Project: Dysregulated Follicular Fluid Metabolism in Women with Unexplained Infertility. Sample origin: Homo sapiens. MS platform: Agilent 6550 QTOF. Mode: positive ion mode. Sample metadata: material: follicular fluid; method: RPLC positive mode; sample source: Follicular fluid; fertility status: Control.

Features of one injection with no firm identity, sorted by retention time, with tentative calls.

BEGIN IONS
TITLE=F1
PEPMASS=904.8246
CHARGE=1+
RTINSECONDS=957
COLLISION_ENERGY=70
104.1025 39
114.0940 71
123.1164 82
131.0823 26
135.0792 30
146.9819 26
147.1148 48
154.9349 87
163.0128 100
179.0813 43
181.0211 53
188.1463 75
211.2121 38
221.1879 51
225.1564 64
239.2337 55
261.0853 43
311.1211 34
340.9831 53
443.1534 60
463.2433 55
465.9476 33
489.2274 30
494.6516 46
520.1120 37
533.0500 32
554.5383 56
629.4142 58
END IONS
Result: Best ion formula, uncertain: C57H110NO6+. Much of the strong signal is not assigned to this ion.

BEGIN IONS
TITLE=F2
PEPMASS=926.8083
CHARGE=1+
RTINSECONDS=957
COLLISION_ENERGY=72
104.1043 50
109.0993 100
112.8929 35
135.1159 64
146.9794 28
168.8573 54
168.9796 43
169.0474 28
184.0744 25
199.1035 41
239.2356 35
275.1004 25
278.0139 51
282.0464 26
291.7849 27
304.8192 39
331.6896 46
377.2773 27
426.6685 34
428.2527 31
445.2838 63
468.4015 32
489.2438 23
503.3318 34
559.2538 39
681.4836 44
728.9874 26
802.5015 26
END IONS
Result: Best ion formula, uncertain: C59H108NO6+. Much of the strong signal is not assigned to this ion.

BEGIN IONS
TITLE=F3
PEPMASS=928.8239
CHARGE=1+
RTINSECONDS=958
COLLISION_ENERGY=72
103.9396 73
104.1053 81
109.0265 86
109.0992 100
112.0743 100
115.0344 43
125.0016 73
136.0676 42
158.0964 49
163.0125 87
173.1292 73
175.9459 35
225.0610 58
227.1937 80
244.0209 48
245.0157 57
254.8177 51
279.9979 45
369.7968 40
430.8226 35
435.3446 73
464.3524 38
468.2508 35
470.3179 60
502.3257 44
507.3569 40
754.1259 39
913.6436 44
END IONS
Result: Best ion formula, uncertain: C59H110NO6+.

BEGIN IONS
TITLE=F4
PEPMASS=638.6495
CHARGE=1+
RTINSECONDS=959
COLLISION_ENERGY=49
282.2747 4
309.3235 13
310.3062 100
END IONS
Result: Formula candidates: C40H84N3O2+, score 0.21. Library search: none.

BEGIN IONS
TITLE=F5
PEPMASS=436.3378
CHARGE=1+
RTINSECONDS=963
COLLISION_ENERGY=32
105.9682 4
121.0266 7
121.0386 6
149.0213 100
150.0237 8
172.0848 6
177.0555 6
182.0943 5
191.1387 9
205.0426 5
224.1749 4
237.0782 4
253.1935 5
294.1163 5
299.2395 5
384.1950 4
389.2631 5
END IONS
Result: Best ion formula, uncertain: C26H46NO4+.
Peaks: m/z 182.0943 C13H12N+ | m/z 149.0213 C8H5O3+ | m/z 121.0266 C7H5O2+

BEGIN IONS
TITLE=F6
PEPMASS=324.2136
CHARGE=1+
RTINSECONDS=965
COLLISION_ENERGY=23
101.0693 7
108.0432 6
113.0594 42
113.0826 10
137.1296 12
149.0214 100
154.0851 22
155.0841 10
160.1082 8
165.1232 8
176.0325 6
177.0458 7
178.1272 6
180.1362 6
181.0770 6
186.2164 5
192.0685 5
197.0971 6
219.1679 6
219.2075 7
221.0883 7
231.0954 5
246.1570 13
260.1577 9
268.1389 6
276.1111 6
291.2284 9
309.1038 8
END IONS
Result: Best ion formula, uncertain: C18H30NO4+. Class: Benzene and substituted derivatives.
Peaks: m/z 219.2075 C16H27+ | m/z 180.1362 C11H18NO+ | m/z 155.0841 C12H11+ | m/z 154.0851 C8H12NO2+ | m/z 149.0214 C8H5O3+ | m/z 108.0432 C6H6NO+

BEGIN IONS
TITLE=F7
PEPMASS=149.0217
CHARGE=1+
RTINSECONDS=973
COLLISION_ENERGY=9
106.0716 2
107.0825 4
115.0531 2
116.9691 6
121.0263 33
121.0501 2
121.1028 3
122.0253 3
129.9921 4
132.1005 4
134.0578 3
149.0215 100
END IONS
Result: Ion formula C8H5O3+; adduct and structure open. A better scan would help confirm this.
Peaks: m/z 149.0215 precursor | m/z 121.0263 C7H5O2+ loss of CO

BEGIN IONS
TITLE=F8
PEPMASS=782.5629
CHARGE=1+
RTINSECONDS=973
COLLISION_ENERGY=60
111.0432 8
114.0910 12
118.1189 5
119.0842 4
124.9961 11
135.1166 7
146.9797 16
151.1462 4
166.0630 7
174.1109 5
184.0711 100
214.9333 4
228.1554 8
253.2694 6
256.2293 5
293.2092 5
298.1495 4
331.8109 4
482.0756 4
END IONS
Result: C44H81NO8P+; most likely C44H80NO8P as [M+H]+. No structure assigned. Class: Glycerophospholipids.
Peaks: m/z 293.2092 C18H29O3+ | m/z 228.1554 C12H22NO3+ | m/z 184.0711 C5H15NO4P+ | m/z 174.1109 C8H16NO3+ | m/z 166.0630 C12H8N+ | m/z 151.1462 C11H19+ | m/z 119.0842 C9H11+ | m/z 114.0910 C6H12NO+ | m/z 111.0432 C6H7O2+

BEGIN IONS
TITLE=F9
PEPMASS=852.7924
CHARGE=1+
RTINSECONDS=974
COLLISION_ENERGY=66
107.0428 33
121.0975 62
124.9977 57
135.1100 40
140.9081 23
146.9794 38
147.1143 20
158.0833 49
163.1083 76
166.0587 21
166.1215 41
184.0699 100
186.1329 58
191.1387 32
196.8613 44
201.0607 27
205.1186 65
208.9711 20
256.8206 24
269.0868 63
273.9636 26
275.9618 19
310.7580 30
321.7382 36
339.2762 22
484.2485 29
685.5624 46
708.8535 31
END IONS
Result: By mass alone: 166.1215 C10H16NO+, 147.1143 C11H15+. Formula: undetermined. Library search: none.

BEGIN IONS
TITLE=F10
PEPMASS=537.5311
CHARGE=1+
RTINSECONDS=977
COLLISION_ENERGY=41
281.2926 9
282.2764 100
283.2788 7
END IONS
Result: [M+H]+ of C34H68N2O2; a weak lead is N-[2-(hexadecanoylamino)ethyl]hexadecanamide, CCCCCCCCCCCCCCCC(=O)NCCNC(=O)CCCCCCCCCCCCCCC or something close to it. Class: Fatty Acyls.
Chance of each structure for C34H68N2O2 [M+H]+: N-[2-(hexadecanoylamino)ethyl]hexadecanamide, CCCCCCCCCCCCCCCC(=O)NCCNC(=O)CCCCCCCCCCCCCCC (0.67) | 2-hexyl-N-[2-(2-hexyldecanoylamino)ethyl]decanamide, CCCCCCCCC(CCCCCC)C(=O)NCCNC(=O)C(CCCCCC)CCCCCCCC (0.03) | not listed (0.30)
Peaks: m/z 282.2764 C18H36NO+ | m/z 281.2926 C18H37N2+

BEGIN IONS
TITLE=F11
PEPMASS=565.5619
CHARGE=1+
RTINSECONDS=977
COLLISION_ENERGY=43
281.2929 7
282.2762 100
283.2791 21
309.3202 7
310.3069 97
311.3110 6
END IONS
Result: [M+H]+ of C36H72N2O2; probably N-[2-(hexadecanoylamino)ethyl]octadecanamide, CCCCCCCCCCCCCCCCCC(=O)NCCNC(=O)CCCCCCCCCCCCCCC or a near isomer. Class: Fatty Acyls.
Chance of each structure for C36H72N2O2 [M+H]+: N-[2-(hexadecanoylamino)ethyl]octadecanamide, CCCCCCCCCCCCCCCCCC(=O)NCCNC(=O)CCCCCCCCCCCCCCC (0.72) | not listed (0.28)
Peaks: m/z 310.3069 C20H40NO+ | m/z 282.2762 C18H36NO+ | m/z 281.2929 C18H37N2+

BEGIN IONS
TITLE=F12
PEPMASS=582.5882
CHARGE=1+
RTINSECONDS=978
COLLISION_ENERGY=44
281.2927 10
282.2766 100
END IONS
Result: Best ion formula, uncertain: C36H76N3O2+.
Chance of each structure for C36H72N2O2 [M+NH4]+: N-[2-(hexadecanoylamino)ethyl]octadecanamide, CCCCCCCCCCCCCCCCCC(=O)NCCNC(=O)CCCCCCCCCCCCCCC (0.43) | not listed (0.57)
Peaks: m/z 282.2766 C18H36NO+ | m/z 281.2927 C18H37N2+

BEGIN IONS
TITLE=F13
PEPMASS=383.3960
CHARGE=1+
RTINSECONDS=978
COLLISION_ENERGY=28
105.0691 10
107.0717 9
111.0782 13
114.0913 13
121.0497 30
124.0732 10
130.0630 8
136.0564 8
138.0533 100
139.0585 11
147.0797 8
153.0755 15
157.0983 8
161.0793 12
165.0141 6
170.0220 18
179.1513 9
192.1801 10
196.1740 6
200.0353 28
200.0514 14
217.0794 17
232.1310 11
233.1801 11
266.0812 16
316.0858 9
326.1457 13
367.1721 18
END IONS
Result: By mass alone: 130.0630 C9H8N+, 105.0691 C8H9+. Formula: undetermined. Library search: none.

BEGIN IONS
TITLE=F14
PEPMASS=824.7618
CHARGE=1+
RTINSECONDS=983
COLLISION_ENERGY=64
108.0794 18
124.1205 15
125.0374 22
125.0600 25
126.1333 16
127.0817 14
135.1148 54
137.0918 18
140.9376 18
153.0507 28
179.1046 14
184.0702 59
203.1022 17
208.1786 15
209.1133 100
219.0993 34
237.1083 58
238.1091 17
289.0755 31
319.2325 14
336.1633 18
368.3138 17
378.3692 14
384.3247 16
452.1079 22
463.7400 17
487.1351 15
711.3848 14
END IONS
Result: By mass alone: 135.1148 C10H15+, 108.0794 C7H10N+. Formula: undetermined. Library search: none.

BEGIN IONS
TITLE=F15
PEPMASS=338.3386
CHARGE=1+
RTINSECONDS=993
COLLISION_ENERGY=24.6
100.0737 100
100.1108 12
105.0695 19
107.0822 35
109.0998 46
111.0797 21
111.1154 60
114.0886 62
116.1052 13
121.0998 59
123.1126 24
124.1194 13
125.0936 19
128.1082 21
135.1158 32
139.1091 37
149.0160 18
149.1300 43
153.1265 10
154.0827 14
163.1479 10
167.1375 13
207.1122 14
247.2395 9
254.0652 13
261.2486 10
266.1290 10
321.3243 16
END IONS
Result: A weak lead: FA 22:1 amide, C22H43NO, [M+H]+.
Peaks: m/z 153.1265 C10H17O+ | m/z 149.1300 C11H17+ | m/z 135.1158 C10H15+ | m/z 125.0936 C8H13O+ | m/z 121.0998 C9H13+ | m/z 116.1052 C6H14NO+ | m/z 111.1154 C8H15+ | m/z 111.0797 C7H11O+ | m/z 109.0998 C8H13+ | m/z 105.0695 C8H9+ | m/z 100.1108 C6H14N+ | m/z 100.0737 C5H10NO+

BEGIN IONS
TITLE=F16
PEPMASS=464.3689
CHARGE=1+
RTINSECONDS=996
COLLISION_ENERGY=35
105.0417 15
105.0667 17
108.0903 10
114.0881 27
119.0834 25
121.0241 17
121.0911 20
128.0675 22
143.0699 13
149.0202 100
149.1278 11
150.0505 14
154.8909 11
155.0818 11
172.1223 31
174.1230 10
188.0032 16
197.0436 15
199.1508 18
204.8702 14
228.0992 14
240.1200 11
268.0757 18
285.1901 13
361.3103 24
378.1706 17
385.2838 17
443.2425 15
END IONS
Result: Best ion formula, uncertain: C28H50NO4+. Much of the strong signal is not assigned to this ion.

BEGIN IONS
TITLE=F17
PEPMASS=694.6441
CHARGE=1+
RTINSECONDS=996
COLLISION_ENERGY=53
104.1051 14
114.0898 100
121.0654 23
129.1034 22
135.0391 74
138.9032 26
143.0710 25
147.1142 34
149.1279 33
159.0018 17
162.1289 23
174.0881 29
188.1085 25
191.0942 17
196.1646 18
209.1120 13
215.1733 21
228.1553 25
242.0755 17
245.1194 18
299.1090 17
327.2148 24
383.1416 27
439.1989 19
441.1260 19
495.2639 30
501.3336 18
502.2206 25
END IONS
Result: Best ion formula, uncertain: C47H84NO2+. Much of the strong signal is not assigned to this ion.

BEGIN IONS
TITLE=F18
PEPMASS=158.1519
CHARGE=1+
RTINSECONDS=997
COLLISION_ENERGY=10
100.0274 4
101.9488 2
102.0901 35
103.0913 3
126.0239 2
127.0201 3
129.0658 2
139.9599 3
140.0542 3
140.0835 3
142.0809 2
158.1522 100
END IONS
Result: C9H20NO+; most likely C9H19NO as [M+H]+. No structure assigned. A better scan would help confirm this.
Chance of each structure for C9H19NO [M+H]+: N-(2-methylpropyl)pentanamide, CCCCC(=O)NCC(C)C (0.05) | N,N-dibutylformamide, CCCCN(C=O)CCCC (0.03) | 3-methyl-N-(2-methylpropyl)butanamide, CC(C)CNC(=O)CC(C)C (0.03) | not listed (0.89)
Peaks: m/z 158.1522 precursor | m/z 102.0901 C5H12NO+ loss of C4H8

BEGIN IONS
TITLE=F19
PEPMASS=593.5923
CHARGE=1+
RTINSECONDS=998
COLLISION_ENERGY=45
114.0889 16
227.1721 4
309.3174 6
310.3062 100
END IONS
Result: Best ion formula, uncertain: C38H77N2O2+.
Chance of each structure for C38H76N2O2 [M+H]+: CCCCCCCCCCCCCCCCCC(=O)NCCNC(=O)CCCCCCCCCCCCCCCCC (0.37) | CC(C)CCCCCCCCCCCCCCC(=O)NCCNC(=O)CCCCCCCCCCCCCCC(C)C (0.06) | not listed (0.57)
Peaks: m/z 310.3062 C20H40NO+ | m/z 227.1721 C12H23N2O2+
